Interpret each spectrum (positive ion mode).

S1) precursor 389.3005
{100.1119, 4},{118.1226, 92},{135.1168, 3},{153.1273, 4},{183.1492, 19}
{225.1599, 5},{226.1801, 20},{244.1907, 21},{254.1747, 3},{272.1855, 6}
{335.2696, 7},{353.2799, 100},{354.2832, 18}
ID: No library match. Candidate ion formulas, none certain: C20H41N2O5+ (score 0.43, explains 82%). Losses from the precursor: 2 H2O to 353.2799. Low-mass fragments fit 118.1226 C6H16NO+. RT = 5.5 min

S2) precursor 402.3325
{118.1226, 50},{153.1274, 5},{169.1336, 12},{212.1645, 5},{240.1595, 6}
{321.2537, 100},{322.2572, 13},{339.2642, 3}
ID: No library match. Candidate ion formulas, none certain: C21H44N3O4+ (score 0.20, explains 80%). Low-mass fragments fit 169.1336 C9H17N2O+, 153.1274 C10H17O+, 118.1226 C6H16NO+. RT = 6.2 min

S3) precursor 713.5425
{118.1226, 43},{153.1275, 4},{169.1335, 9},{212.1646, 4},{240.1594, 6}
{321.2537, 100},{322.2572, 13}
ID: [2M+H]+ of C19H36N2O4; best candidate, uncertain: CCCCCCCC=CC(=O)NC(CO)C(=O)NC(CO)CC(C)C. Another ion of the same compound would help confirm this. (p = 0.56). RT = 6.2 min.
Peak assignments: 118.1226 C6H16NO+ | 153.1275 C10H17O+ | 169.1335 C9H17N2O+ | 240.1594 C13H22NO3+ | 321.2537 C19H33N2O2+

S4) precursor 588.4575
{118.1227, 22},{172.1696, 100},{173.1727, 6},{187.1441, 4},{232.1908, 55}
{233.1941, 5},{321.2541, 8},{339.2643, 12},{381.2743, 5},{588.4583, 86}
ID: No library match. No confident formula. Low-mass fragments fit 172.1696 C10H22NO+, 118.1227 C6H16NO+. RT = 6.3 min

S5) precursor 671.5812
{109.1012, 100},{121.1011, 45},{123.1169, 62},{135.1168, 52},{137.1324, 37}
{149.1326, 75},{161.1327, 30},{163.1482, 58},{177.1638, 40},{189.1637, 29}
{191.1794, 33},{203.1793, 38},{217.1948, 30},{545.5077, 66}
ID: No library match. Candidate ion formulas, none certain: C40H79O7+ (score 0.82, explains 90%). Top candidate: [M+H]+ of C40H78O7. If C40H79O7+: peaks explained: 217.1948 C16H25+, 203.1793 C15H23+, 191.1794 C14H23+, 189.1637 C14H21+, 177.1638 C13H21+, 163.1482 C12H19+, 161.1327 C12H17+, 149.1326 C11H17+, 137.1324 C10H17+, 135.1168 C10H15+, 123.1169 C9H15+, 121.1011 C9H13+, 109.1012 C8H13+. RT = 6.4 min

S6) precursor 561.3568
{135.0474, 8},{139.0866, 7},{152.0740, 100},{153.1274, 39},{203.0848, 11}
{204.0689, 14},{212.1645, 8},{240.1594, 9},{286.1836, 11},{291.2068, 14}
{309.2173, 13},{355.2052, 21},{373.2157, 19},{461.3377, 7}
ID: Likely formula C28H52N2O7S ([M+H]+, ion C28H53N2O7S+). (p = 0.77). RT = 7.4 min.
Peak assignments: 135.0474 C5H11O2S+ | 139.0866 C7H11N2O+ | 152.0740 C5H14NO2S+ | 153.1274 C10H17O+ | 204.0689 C8H14NO3S+ | 212.1645 C12H22NO2+ | 240.1594 C13H22NO3+ | 286.1836 C15H28NO2S+ | 291.2068 C17H27N2O2+ | 309.2173 C17H29N2O3+ | 355.2052 C18H31N2O3S+ | 373.2157 C18H33N2O4S+ loss of C10H20O3 | 461.3377 C27H45N2O4+ loss of CH8O3S

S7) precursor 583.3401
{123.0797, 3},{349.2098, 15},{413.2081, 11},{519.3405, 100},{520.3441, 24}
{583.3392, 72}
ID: Likely formula C28H52N2O7S ([M+Na]+, ion C28H52N2NaO7S+). Another ion of the same compound would help confirm this. (p = 0.72). RT = 7.4 min.
Peak assignments: 349.2098 C17H30N2NaO4+ | 413.2081 C18H34N2NaO5S+ loss of C10H18O2 | 519.3405 C27H48N2NaO6+ loss of CH4OS | 583.3392 C28H52N2NaO7S+ (precursor)

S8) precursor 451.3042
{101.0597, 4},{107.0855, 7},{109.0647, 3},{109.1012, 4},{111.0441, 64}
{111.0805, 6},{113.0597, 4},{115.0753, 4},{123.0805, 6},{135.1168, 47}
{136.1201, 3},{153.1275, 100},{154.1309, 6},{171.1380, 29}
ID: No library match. Candidate ion formulas, none certain: C26H43O6+ (score 0.28, explains 88%). Low-mass fragments fit 171.1380 C10H19O2+, 153.1275 C10H17O+, 135.1168 C10H15+, 123.0805 C8H11O+, 111.0805 C7H11O+, 111.0441 C6H7O2+, 107.0855 C8H11+. RT = 7.4 min

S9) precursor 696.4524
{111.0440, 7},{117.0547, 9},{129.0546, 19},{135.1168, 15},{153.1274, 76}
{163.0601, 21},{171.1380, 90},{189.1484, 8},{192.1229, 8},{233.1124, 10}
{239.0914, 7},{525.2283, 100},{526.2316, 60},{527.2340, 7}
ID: Composition C34H66NO13+; not identified further. (p = 0.98). RT = 7.4 min.
Peak assignments: 111.0440 C6H7O2+ | 117.0547 C5H9O3+ | 129.0546 C6H9O3+ | 135.1168 C10H15+ | 153.1274 C10H17O+ | 163.0601 C6H11O5+ | 171.1380 C10H19O2+ | 189.1484 C10H21O3+ | 192.1229 C8H18NO4+ | 239.0914 C12H15O5+

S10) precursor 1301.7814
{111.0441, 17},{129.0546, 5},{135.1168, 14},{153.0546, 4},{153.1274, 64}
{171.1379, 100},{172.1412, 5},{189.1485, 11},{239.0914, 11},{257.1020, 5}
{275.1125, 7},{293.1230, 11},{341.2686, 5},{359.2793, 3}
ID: Tentatively Rha-Rha-C10-C10, CCCCCCCC(CC(=O)O)OC(=O)CC(CCCCCCC)OC1OC(C)C(O)C(O)C1OC1OC(C)C(O)C(O)C1O or a related isomer (C32H58O13, [2M+H]+). Another ion of the same compound would help confirm this. (p = 0.56). RT = 7.4 min.
Peak assignments: 111.0441 C6H7O2+ | 129.0546 C6H9O3+ | 135.1168 C10H15+ | 153.0546 C8H9O3+ | 153.1274 C10H17O+ | 171.1379 C10H19O2+ | 189.1485 C10H21O3+ | 239.0914 C12H15O5+ | 257.1020 C12H17O6+ | 275.1125 C12H19O7+ | 293.1230 C12H21O8+ | 341.2686 C20H37O4+

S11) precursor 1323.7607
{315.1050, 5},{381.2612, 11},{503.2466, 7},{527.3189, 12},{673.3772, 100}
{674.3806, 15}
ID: Composition C64H116NaO26+; not identified further. Some main peaks are unassigned, so the spectrum may be mixed. RT = 7.4 min

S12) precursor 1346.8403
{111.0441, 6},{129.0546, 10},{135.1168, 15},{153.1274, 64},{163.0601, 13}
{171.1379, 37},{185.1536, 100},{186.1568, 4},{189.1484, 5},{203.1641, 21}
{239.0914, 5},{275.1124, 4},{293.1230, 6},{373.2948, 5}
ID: Tentative composition C66H124NO26+. Another ion of the same compound would help confirm this. (p = 0.71). RT = 7.6 min.
Peak assignments: 111.0441 C6H7O2+ | 129.0546 C6H9O3+ | 135.1168 C10H15+ | 153.1274 C10H17O+ | 163.0601 C6H11O5+ | 171.1379 C10H19O2+ | 185.1536 C11H21O2+ | 189.1484 C10H21O3+ | 203.1641 C11H23O3+ | 239.0914 C12H15O5+ | 275.1124 C12H19O7+ | 293.1230 C12H21O8+ | 373.2948 C21H41O5+

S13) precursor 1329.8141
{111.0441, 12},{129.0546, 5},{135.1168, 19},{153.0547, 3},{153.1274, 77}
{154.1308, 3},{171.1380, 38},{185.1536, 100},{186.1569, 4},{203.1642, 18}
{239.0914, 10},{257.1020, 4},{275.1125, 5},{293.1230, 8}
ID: Tentative composition C66H121O26+. (p = 0.74). RT = 7.6 min.
Peak assignments: 111.0441 C6H7O2+ | 129.0546 C6H9O3+ | 135.1168 C10H15+ | 153.1274 C10H17O+ | 171.1380 C10H19O2+ | 185.1536 C11H21O2+ | 203.1642 C11H23O3+ | 239.0914 C12H15O5+ | 275.1125 C12H19O7+ | 293.1230 C12H21O8+

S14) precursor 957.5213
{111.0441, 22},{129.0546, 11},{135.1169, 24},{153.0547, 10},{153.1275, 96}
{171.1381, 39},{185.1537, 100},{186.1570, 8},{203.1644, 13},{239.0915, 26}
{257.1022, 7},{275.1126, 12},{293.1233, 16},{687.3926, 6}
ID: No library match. No confident formula. Low-mass fragments fit 171.1381 C10H19O2+, 153.1275 C10H17O+, 153.0547 C8H9O3+, 135.1169 C10H15+, 129.0546 C6H9O3+, 111.0441 C6H7O2+. RT = 7.7 min

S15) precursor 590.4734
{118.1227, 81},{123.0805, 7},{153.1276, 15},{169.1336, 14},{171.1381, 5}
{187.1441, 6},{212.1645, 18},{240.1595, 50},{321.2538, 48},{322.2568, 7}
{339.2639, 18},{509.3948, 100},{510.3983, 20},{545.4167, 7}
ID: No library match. No confident formula. Low-mass fragments fit 171.1381 C10H19O2+, 169.1336 C9H17N2O+, 153.1276 C10H17O+, 123.0805 C8H11O+, 118.1227 C6H16NO+. RT = 7.8 min

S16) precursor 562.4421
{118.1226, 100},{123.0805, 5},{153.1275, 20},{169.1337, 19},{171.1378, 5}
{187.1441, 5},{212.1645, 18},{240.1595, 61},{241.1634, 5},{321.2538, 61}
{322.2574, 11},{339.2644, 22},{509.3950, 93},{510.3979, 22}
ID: Tentative composition C29H60N3O7+. Another ion of the same compound would help confirm this. (p = 0.88). RT = 7.8 min.
Peak assignments: 118.1226 C6H16NO+ | 123.0805 C8H11O+ | 153.1275 C10H17O+ | 169.1337 C9H17N2O+ | 187.1441 C9H19N2O2+ | 212.1645 C12H22NO2+ | 240.1595 C13H22NO3+ | 509.3950 C29H53N2O5+ loss of 2 H2O + NH3

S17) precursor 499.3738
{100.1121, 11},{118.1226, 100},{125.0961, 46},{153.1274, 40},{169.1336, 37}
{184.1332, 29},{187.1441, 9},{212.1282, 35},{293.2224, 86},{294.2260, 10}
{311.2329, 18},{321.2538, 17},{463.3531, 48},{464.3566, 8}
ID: Likely formula C27H50N2O6 ([M+H]+, ion C27H51N2O6+). (p = 0.90). RT = 7.8 min.
Peak assignments: 100.1121 C6H14N+ | 118.1226 C6H16NO+ | 125.0961 C8H13O+ | 153.1274 C10H17O+ | 169.1336 C9H17N2O+ | 184.1332 C10H18NO2+ | 187.1441 C9H19N2O2+ | 212.1282 C11H18NO3+ | 293.2224 C17H29N2O2+ | 311.2329 C17H31N2O3+ loss of C10H20O3 | 321.2538 C19H33N2O2+ loss of C8H18O4 | 463.3531 C27H47N2O4+ loss of 2 H2O

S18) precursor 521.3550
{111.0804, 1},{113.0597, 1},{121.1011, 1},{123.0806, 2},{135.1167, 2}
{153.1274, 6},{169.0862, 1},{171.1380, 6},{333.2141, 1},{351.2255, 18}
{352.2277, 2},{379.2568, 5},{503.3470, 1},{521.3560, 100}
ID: Likely formula C27H50N2O6 ([M+Na]+, ion C27H50N2NaO6+). Another ion of the same compound would help confirm this. (p = 0.81). RT = 7.8 min.
Peak assignments: 111.0804 C7H11O+ | 113.0597 C6H9O2+ | 121.1011 C9H13+ | 123.0806 C8H11O+ | 135.1167 C10H15+ | 153.1274 C10H17O+ | 169.0862 C9H13O3+ | 171.1380 C10H19O2+ | 333.2141 C17H30N2NaO3+ loss of C10H20O3 | 351.2255 C17H32N2NaO4+ loss of C10H18O2 | 379.2568 C19H36N2NaO4+ loss of C8H14O2 | 503.3470 C27H48N2NaO5+ loss of H2O | 521.3560 C27H50N2NaO6+ (precursor)

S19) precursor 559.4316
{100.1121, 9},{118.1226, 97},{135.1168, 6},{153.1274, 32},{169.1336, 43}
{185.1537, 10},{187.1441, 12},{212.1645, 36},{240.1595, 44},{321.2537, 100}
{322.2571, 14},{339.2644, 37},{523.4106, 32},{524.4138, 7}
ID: Tentative composition C30H59N2O7+. Another ion of the same compound would help confirm this. (p = 0.72). RT = 8.0 min.
Peak assignments: 100.1121 C6H14N+ | 118.1226 C6H16NO+ | 135.1168 C10H15+ | 153.1274 C10H17O+ | 169.1336 C9H17N2O+ | 185.1537 C11H21O2+ | 187.1441 C9H19N2O2+ | 212.1645 C12H22NO2+ | 240.1595 C13H22NO3+ | 339.2644 C19H35N2O3+ | 523.4106 C30H55N2O5+ loss of 2 H2O

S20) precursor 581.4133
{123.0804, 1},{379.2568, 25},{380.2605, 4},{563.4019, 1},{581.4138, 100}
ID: Tentative composition C30H58N2NaO7+. (p = 0.74). RT = 8.0 min.
Peak assignments: 123.0804 C8H11O+ | 379.2568 C19H36N2NaO4+ | 563.4019 C30H56N2NaO6+ loss of H2O | 581.4138 C30H58N2NaO7+ (precursor)

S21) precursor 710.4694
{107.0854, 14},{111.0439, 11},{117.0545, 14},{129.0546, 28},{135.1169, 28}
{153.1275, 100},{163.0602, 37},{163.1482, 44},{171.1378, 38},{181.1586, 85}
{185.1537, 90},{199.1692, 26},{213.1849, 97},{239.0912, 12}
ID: Likely formula C35H64O13 ([M+NH4]+, ion C35H68NO13+). (p = 0.88). RT = 8.0 min.
Peak assignments: 107.0854 C8H11+ | 111.0439 C6H7O2+ | 117.0545 C5H9O3+ | 129.0546 C6H9O3+ | 135.1169 C10H15+ | 153.1275 C10H17O+ | 163.0602 C6H11O5+ | 163.1482 C12H19+ | 171.1378 C10H19O2+ | 181.1586 C12H21O+ | 185.1537 C11H21O2+ | 199.1692 C12H23O2+ | 213.1849 C13H25O2+ | 239.0912 C12H15O5+

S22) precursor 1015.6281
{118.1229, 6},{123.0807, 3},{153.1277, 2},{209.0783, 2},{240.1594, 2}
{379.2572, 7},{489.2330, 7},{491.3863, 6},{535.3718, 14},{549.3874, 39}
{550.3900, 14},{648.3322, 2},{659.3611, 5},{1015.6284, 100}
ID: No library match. No confident formula. Low-mass fragments fit 123.0807 C8H11O+, 118.1229 C6H16NO+. RT = 8.1 min

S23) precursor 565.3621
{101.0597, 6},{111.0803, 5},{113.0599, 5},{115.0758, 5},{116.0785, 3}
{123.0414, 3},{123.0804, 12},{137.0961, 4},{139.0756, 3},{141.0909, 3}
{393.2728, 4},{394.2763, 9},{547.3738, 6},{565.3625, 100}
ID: Composition C29H54KN2O6+; not identified further. Another ion of the same compound would help confirm this. RT = 8.2 min

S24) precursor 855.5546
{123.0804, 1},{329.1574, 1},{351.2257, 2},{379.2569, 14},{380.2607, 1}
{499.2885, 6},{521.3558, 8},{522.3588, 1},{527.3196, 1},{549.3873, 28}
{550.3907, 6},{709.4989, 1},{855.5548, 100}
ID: Likely formula C43H80N2O13 ([M+Na]+, ion C43H80N2NaO13+). Another ion of the same compound would help confirm this. (p = 0.81). RT = 8.2 min.
Peak assignments: 329.1574 C14H26NaO7+ | 351.2257 C17H32N2NaO4+ | 379.2569 C19H36N2NaO4+ | 521.3558 C27H50N2NaO6+ | 549.3873 C29H54N2NaO6+ | 855.5548 C43H80N2NaO13+ (precursor)

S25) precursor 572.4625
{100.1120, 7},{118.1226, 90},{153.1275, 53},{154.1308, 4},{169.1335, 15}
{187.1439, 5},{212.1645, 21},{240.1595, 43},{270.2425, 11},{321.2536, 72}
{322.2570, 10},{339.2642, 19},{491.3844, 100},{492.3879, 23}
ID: Tentative composition C31H62N3O6+. (p = 0.75). RT = 8.3 min.
Peak assignments: 100.1120 C6H14N+ | 118.1226 C6H16NO+ | 153.1275 C10H17O+ | 169.1335 C9H17N2O+ | 187.1439 C9H19N2O2+ | 212.1645 C12H22NO2+ | 240.1595 C13H22NO3+ | 270.2425 C16H32NO2+ | 339.2642 C19H35N2O3+ | 491.3844 C29H51N2O4+ loss of C2H11NO2

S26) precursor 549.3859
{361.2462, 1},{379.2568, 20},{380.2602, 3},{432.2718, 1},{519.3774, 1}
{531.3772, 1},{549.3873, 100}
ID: Tentative composition C29H54N2NaO6+. (p = 0.62). RT = 8.3 min.
Peak assignments: 361.2462 C19H34N2NaO3+ loss of C10H20O3 | 379.2568 C19H36N2NaO4+ loss of C10H18O2 | 531.3772 C29H52N2NaO5+ loss of H2O | 549.3873 C29H54N2NaO6+ (precursor)

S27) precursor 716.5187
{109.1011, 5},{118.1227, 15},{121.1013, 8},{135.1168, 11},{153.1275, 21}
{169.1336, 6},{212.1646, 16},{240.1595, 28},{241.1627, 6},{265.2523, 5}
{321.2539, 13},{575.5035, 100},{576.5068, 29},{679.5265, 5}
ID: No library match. No confident formula. Low-mass fragments fit 169.1336 C9H17N2O+, 153.1275 C10H17O+, 135.1168 C10H15+, 121.1013 C9H13+, 118.1227 C6H16NO+, 109.1011 C8H13+. RT = 8.4 min

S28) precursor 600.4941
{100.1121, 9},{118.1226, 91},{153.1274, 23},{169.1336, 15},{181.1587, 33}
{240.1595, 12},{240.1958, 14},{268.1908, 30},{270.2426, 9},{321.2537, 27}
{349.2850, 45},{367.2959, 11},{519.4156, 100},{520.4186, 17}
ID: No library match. No confident formula. Low-mass fragments fit 169.1336 C9H17N2O+, 153.1274 C10H17O+, 118.1226 C6H16NO+, 100.1121 C6H14N+. RT = 8.5 min

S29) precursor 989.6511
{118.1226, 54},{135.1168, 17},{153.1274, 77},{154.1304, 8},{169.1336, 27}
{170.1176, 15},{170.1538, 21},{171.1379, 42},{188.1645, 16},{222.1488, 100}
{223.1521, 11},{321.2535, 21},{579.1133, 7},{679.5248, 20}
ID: Tentative composition C51H93N2O16+. Another ion of the same compound would help confirm this. (p = 0.76). RT = 8.5 min.
Peak assignments: 118.1226 C6H16NO+ | 135.1168 C10H15+ | 153.1274 C10H17O+ | 169.1336 C9H17N2O+ | 170.1176 C9H16NO2+ | 170.1538 C10H20NO+ | 171.1379 C10H19O2+ | 188.1645 C10H22NO2+ | 222.1488 C13H20NO2+ | 321.2535 C19H33N2O2+ | 679.5248 C39H71N2O7+

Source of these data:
Source: Variovorax sp. YR752
MS platform: Q Exactive
Preparation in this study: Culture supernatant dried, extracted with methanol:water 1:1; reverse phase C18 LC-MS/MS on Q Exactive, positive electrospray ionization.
Strain: Variovorax sp. YR752
Material: culture supernatant
Medium: R2A
Extract: methanol-water (1:1)
Method: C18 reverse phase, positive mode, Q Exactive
Dataset: Populus trees 153 microbial isolates
